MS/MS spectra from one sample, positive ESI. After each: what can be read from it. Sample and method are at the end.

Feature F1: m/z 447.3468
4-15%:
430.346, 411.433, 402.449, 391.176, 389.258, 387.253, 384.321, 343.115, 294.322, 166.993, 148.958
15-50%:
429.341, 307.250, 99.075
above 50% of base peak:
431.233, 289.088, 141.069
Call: Best ion formula, uncertain: C28H47O4+. Some main peaks are unassigned, so the spectrum may be mixed. It comes off at 1603 s.

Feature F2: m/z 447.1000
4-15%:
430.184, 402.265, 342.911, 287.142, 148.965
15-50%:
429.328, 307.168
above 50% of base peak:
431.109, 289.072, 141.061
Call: Tentative formulas, best first: C24H19N2O5S+ (48% of fragment height). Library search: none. It comes off at 1665 s.

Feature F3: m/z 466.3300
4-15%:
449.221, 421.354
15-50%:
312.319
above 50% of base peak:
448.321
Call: Ion C23H49NO6P+, likely [M+H]+ of C23H48NO6P; structure open. This scan alone may not settle the call. Estimated probability 0.91. It comes off at 1589 s.
Annotated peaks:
448.321 = C23H47NO5P+ loss of H2O

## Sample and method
Source: Mus musculus
Acquired on: LTQ Orbitrap Velos
Study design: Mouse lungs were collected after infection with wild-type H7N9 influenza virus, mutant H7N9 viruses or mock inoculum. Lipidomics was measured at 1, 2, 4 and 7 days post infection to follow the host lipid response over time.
This injection: material: lung; method: lipidomics LC-MS/MS positive mode, LTQ Orbitrap Velos; time: 4 days
Title: Mouse lung lipidome response to a wild type infectious clone of H7N9 Influenza virus and mutants
Accession: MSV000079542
